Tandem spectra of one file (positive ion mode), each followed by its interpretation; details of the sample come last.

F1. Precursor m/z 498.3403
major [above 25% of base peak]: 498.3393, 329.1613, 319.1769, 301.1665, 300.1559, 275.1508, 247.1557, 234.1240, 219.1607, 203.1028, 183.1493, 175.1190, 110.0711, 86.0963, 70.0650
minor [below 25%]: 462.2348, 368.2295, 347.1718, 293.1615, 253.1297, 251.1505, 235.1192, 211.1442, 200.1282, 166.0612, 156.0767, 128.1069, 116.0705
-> By mass alone: 156.0767 C6H10N3O2+, 128.1069 C7H14NO+, 116.0705 C5H10NO2+, 110.0711 C5H8N3+, 86.0963 C5H12N+, 70.0650 C4H8N+. Often a marker: 110.0711 (histidine immonium), 86.0963 (leucine or isoleucine immonium), 70.0650 (proline immonium); isomers are possible. Eluted at 2.3 min.

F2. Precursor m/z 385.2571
major [above 25% of base peak]: 175.1192 [C6H15N4O2+], 70.0650 [C4H8N+]
minor [below 25%]: 385.2574 [C17H33N6O4+ (precursor)], 183.1495 [C10H19N2O+], 158.0925 [C6H12N3O2+], 129.1022 [C6H13N2O+], 116.0706 [C5H10NO2+], 110.0712 [C5H8N3+], 101.0709 [C4H9N2O+], 86.0963 [C5H12N+], 84.0806 [C5H10N+], 84.0443 [C4H6NO+], 72.0806 [C4H10N+], 71.0684
-> Likely formula C17H32N6O4 ([M+H]+, ion C17H33N6O4+). Class: Polypeptides. This scan alone may not settle the call. Estimated probability 0.92. Eluted at 2.3 min.
Possible structures for C17H32N6O4 [M+H]+ (probability): prolylisoleucylarginine, CCC(C)C(NC(=O)C1CCCN1)C(=O)NC(CCCN=C(N)N)C(=O)O: 0.30; Pro-Leu-Arg, CC(C)CC(NC(=O)C1CCCN1)C(=O)NC(CCCN=C(N)N)C(=O)O: 0.05; not listed: 0.65

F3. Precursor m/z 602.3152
major [above 25% of base peak]: 402.1995, 398.2412, 331.1621 [C13H23N4O6+], 285.1565 [C12H21N4O4+], 257.1612 [C11H21N4O3+], 244.1297, 226.1190 [C10H16N3O3+], 205.0821 [C7H13N2O5+], 129.1021 [C6H13N2O+], 86.0962 [C5H12N+], 84.0806 [C5H10N+]
minor [below 25%]: 418.1952 [C18H30N2O9+•], 390.1714, 389.1689 [C17H27NO9+•], 370.2459, 299.1722 [C13H23N4O4+], 254.1503 [C12H20N3O3+], 239.1757 [C13H23N2O2+], 198.1237 [C9H16N3O2+], 186.1241 [C8H16N3O2+], 186.0874 [C7H12N3O3+], 185.1285 [C9H17N2O2+], 173.1286 [C8H17N2O2+], 157.1334 [C8H17N2O+], 147.0764 [C5H11N2O3+], 115.0864 [C5H11N2O+], 110.0710 [C5H8N3+], 84.0442 [C4H6NO+]
-> Likely formula C25H43N7O10 ([M+H]+, ion C25H44N7O10+). Estimated probability 0.86. Eluted at 2.3 min.

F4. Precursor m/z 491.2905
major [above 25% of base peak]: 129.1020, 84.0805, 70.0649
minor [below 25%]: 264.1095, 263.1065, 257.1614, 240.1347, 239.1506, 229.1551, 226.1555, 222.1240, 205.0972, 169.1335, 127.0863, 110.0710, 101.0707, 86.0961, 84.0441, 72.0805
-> By mass alone: 169.1335 C9H17N2O+, 129.1020 C6H13N2O+, 110.0710 C5H8N3+, 101.0707 C4H9N2O+, 86.0961 C5H12N+, 84.0805 C5H10N+, 84.0441 C4H6NO+, 72.0805 C4H10N+, 70.0649 C4H8N+. Often a marker: 86.0961 (leucine or isoleucine immonium), 84.0805 (lysine or pipecolate immonium), 70.0649 (proline immonium); isomers are possible. Formula candidates: C30H39N2O4+ (92% of fragment height). Eluted at 2.3 min.

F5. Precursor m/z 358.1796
major [above 25% of base peak]: 294.1816 [C15H24N3O3+ (CH4OS lost)], 220.1447 [C12H18N3O+ (C4H10O3S lost)], 125.0708 [C6H9N2O+], 86.0962 [C5H12N+], 70.0650 [C4H8N+]
minor [below 25%]: 358.1797 [C16H28N3O4S+ (precursor)], 276.1711 [C15H22N3O2+ (CH6O2S lost)], 267.1581 [C15H23O4+ (CH5N3S lost)], 266.1502 [C13H20N3O3+ (C3H8OS lost)], 248.1758 [C14H22N3O+ (C2H6O3S lost)], 245.0957 [C10H17N2O3S+ (C6H11NO lost)], 211.1441 [C11H19N2O2+ (C5H9NO2S lost)], 207.1004, 184.1524, 183.1494 [C10H19N2O+ (C6H9NO3S lost)], 181.0973 [C9H13N2O2+ (C7H15NO2S lost)], 165.1023 [C9H13N2O+ (C7H15NO3S lost)], 153.1021 [C8H13N2O+], 152.0817 [C7H10N3O+], 129.1021 [C6H13N2O+], 127.0865 [C6H11N2O+], 120.0806 [C8H10N+], 116.0704 [C5H10NO2+], 110.0711 [C5H8N3+], 84.0806 [C5H10N+], 84.0442 [C4H6NO+], 72.0806 [C4H10N+], 71.0683
-> Tentative composition C16H28N3O4S+. Another ion of the same compound would help confirm this. Estimated probability 0.73. Eluted at 2.3 min.

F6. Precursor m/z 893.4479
major [above 25% of base peak]: 893.4466 [C38H69N8O12S2+ (precursor)]
minor [below 25%]: 875.4351 [C38H67N8O11S2+ (H2O lost)], 818.4147 [C36H64N7O10S2+ (C2H5NO2 lost)], 747.3788, 690.3569, 683.3106, 662.3622, 584.2427, 561.3148, 533.3196, 527.2206, 509.2116, 480.2202, 470.1989, 381.1526, 351.1776, 324.1310, 323.1825, 267.1091, 252.1092, 234.0988, 224.1144, 211.1440, 195.0875, 183.1490 [C10H19N2O+], 167.0927 [C7H11N4O+], 162.1024 [C9H12N3+], 110.0710 [C5H8N3+]
-> Tentative composition C38H69N8O12S2+. Another ion of the same compound would help confirm this. Estimated probability 0.57. Eluted at 2.2 min.

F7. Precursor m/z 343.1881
major [above 25% of base peak]: 343.1877 [C17H23N6O2+ (precursor)], 284.1398 [C16H18N3O2+ (CH5N3 lost)], 170.0601 [C11H8NO+ (C6H15N5O lost)], 155.0814 [C7H11N2O2+ (C10H12N4 lost)], 153.0658 [C7H9N2O2+ (C10H14N4 lost)], 130.0651 [C9H8N+], 129.1022 [C6H13N2O+], 84.0807 [C5H10N+], 70.0651 [C4H8N+]
minor [below 25%]: 326.1613 [C17H20N5O2+ (NH3 lost)], 283.1555 [C16H19N4O+ (CH4N2O lost)], 246.1806, 244.1657, 226.1553 [C11H20N3O2+ (C6H3N3 lost)], 197.1035 [C8H13N4O2+ (C9H10N2 lost)], 169.1336 [C9H17N2O+ (C8H6N4O lost)], 159.0918 [C10H11N2+ (C7H12N4O2 lost)], 157.0760 [C10H9N2+ (C7H14N4O2 lost)], 152.0818 [C7H10N3O+ (C10H13N3O lost)], 132.0808 [C9H10N+], 127.0865 [C6H11N2O+], 125.0708 [C6H9N2O+], 115.0865 [C5H11N2O+], 110.0712 [C5H8N3+], 98.0600 [C5H8NO+], 86.0963 [C5H12N+], 72.0807 [C4H10N+], 60.0556
-> Likely formula C17H22N6O2 ([M+H]+, ion C17H23N6O2+). Estimated probability 0.89. Eluted at 2.3 min.

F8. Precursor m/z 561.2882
major [above 25% of base peak]: 316.1868 [C14H26N3O5+], 249.0905 [C17H13O2+], 211.1443 [C11H19N2O2+], 203.1028 [C8H15N2O4+], 183.1493 [C10H19N2O+]
minor [below 25%]: 459.2280, 431.2331 [C15H35N4O10+ (C8H6N2 lost)], 298.1765 [C14H24N3O4+], 219.1343, 214.0536, 171.0765 [C7H11N2O3+], 168.0656 [C8H10NO3+], 157.0972 [C7H13N2O2+], 156.0767 [C6H10N3O2+], 151.0627 [C8H9NO2+•], 150.0550 [C8H8NO2+], 136.0758 [C8H10NO+], 129.1022 [C6H13N2O+], 124.0393 [C6H6NO2+], 110.0713 [C5H8N3+], 86.0964 [C5H12N+], 84.0808 [C5H10N+], 74.0600 [C3H8NO+]
-> Likely formula C23H40N6O10 ([M+H]+, ion C23H41N6O10+). This scan alone may not settle the call. Estimated probability 0.91. Eluted at 2.2 min.

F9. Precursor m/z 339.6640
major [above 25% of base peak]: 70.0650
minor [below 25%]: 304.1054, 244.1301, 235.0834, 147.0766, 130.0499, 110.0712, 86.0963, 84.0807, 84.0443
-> By mass alone: 130.0499 C5H8NO3+, 110.0712 C5H8N3+, 86.0963 C5H12N+, 84.0807 C5H10N+, 84.0443 C4H6NO+, 70.0650 C4H8N+. Often a marker: 70.0650 (proline immonium); isomers are possible. Eluted at 2.3 min.

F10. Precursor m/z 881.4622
major [above 25% of base peak]: 441.2345, 326.1714, 227.1029 [C10H15N2O4+], 197.1287 [C10H17N2O2+], 169.1337 [C9H17N2O+]
minor [below 25%]: 245.1136, 116.0707 [C5H10NO2+]
-> Tentative composition C40H65N8O14+. Another ion of the same compound would help confirm this. Estimated probability 0.57. Eluted at 2.2 min.

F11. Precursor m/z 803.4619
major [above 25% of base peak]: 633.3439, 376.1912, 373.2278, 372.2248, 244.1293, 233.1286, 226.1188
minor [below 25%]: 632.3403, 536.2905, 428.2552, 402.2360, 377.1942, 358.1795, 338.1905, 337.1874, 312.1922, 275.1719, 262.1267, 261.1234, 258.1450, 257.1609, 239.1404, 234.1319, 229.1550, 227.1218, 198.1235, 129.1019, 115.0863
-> By mass alone: 129.1019 C6H13N2O+, 115.0863 C5H11N2O+. Eluted at 2.3 min.

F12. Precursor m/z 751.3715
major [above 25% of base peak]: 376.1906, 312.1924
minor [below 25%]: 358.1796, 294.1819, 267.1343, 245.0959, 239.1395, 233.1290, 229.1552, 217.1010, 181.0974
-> The ion at 376.1906 would be the monomer if this is a proton-bound dimer. Formula candidates: C30H59N2O19+ (98% of fragment height). Eluted at 2.3 min.

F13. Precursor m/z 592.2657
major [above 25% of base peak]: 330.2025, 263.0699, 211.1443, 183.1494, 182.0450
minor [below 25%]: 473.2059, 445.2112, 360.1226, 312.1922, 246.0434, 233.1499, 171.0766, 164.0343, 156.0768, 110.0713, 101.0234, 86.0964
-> By mass alone: 171.0766 C7H11N2O3+, 156.0768 C6H10N3O2+, 110.0713 C5H8N3+, 101.0234 C4H5O3+, 86.0964 C5H12N+. Formula candidates: C32H38N3O8+ (100% of fragment height). Eluted at 2.2 min.

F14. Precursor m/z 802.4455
major [above 25% of base peak]: 633.3463, 428.2565, 377.1954, 376.1920, 373.2290, 372.2261 [C17H26N9O+], 312.1932 [C16H22N7+], 244.1299, 233.1293 [C13H17N2O2+], 226.1195 [C10H16N3O3+]
minor [below 25%]: 632.3428, 427.2572 [C21H31N8O2+], 358.1805, 315.1752, 314.1729 [C15H20N7O+], 267.1346, 261.1240 [C14H17N2O3+], 245.0962, 239.1401, 234.1321, 229.1554 [C11H21N2O3+], 227.1229, 217.1190, 211.1446 [C11H19N2O2+], 198.1241 [C9H16N3O2+], 183.1497 [C10H19N2O+], 181.0973 [C9H13N2O2+], 129.1022 [C6H13N2O+]
-> Likely formula C38H59N9O10 ([M+H]+, ion C38H60N9O10+). Class: Carboxylic acids and derivatives. This scan alone may not settle the call. Estimated probability 0.85. Eluted at 2.3 min.
Possible structures for C38H59N9O10 [M+H]+ (probability): CC(NC(=O)C(N)CCCCN)C(=O)NC(C(=O)N1CCCC1C(=O)NC(Cc1ccc(O)cc1)C(=O)N1CCCC1C(=O)NC(CCC(N)=O)C(=O)O)C(C)C: 0.42; CC(N)C(=O)NC(CCCCN)C(=O)NC(C(=O)N1CCCC1C(=O)NC(Cc1ccc(O)cc1)C(=O)N1CCCC1C(=O)NC(CCC(N)=O)C(=O)O)C(C)C (in silico): 0.03; not listed: 0.55

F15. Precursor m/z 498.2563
major [above 25% of base peak]: 329.1620 [C19H23NO4+•], 319.1775, 301.1670, 300.1564, 275.1512, 247.1561 [C13H19N4O+], 234.1243 [C12H16N3O2+], 219.1610 [C12H19N4+], 203.1031 [C8H15N2O4+], 175.1193 [C6H15N4O2+], 110.0713 [C5H8N3+], 70.0651 [C4H8N+]
minor [below 25%]: 462.2359 [C22H32N5O6+ (2 H2O lost)], 368.2306, 347.1724, 293.1619, 253.1303 [C11H17N4O3+], 251.1510 [C12H19N4O2+], 235.1196 [C11H15N4O2+], 211.1447 [C11H19N2O2+], 200.1285 [C10H18NO3+], 183.1496 [C10H19N2O+], 166.0614 [C7H8N3O2+], 156.0769 [C6H10N3O2+], 128.1070 [C7H14NO+], 116.0707 [C5H10NO2+], 86.0964 [C5H12N+], 72.0807 [C4H10N+]
-> Tentative composition C22H36N5O8+. Another ion of the same compound would help confirm this. Estimated probability 0.50. Eluted at 2.2 min.

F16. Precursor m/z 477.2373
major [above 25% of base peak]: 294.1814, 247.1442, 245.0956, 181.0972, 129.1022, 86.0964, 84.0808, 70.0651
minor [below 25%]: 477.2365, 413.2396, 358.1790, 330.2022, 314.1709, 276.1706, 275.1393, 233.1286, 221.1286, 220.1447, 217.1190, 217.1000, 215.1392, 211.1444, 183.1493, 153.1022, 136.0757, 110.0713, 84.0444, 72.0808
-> By mass alone: 153.1022 C8H13N2O+, 136.0757 C8H10NO+, 129.1022 C6H13N2O+, 110.0713 C5H8N3+, 86.0964 C5H12N+, 84.0808 C5H10N+, 84.0444 C4H6NO+, 72.0808 C4H10N+, 70.0651 C4H8N+. Often a marker: 136.0757 (tyrosine immonium), 110.0713 (histidine immonium), 86.0964 (leucine or isoleucine immonium); isomers are possible. Formula candidates: C20H37N4O7S+ (100% of fragment height). Eluted at 2.2 min.

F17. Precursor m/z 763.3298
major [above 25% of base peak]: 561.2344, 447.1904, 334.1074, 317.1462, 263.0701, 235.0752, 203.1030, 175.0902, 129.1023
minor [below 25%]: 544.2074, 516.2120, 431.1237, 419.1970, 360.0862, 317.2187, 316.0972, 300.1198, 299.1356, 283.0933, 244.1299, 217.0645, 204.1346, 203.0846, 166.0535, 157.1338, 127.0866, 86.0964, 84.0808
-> By mass alone: 157.1338 C8H17N2O+, 129.1023 C6H13N2O+, 127.0866 C6H11N2O+, 86.0964 C5H12N+, 84.0808 C5H10N+. Eluted at 2.3 min.

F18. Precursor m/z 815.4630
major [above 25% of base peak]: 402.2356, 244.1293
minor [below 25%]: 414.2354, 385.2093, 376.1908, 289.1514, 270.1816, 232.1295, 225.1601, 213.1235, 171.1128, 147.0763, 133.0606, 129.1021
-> By mass alone: 171.1128 C8H15N2O2+, 147.0763 C5H11N2O3+, 129.1021 C6H13N2O+. Eluted at 2.3 min.

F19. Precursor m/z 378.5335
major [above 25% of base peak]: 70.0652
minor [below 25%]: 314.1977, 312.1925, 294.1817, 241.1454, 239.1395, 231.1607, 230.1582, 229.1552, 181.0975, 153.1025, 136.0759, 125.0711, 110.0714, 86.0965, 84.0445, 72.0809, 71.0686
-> By mass alone: 153.1025 C8H13N2O+, 125.0711 C6H9N2O+, 110.0714 C5H8N3+, 86.0965 C5H12N+, 84.0445 C4H6NO+, 72.0809 C4H10N+, 70.0652 C4H8N+. Often a marker: 110.0714 (histidine immonium), 70.0652 (proline immonium); isomers are possible. Eluted at 2.3 min.

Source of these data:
Source: Escherichia coli
Instrument: Orbitrap ID-X
Medium: LB
Method: Orbitrap ID-X LC-MS/MS
Extract: XAD resin
Title: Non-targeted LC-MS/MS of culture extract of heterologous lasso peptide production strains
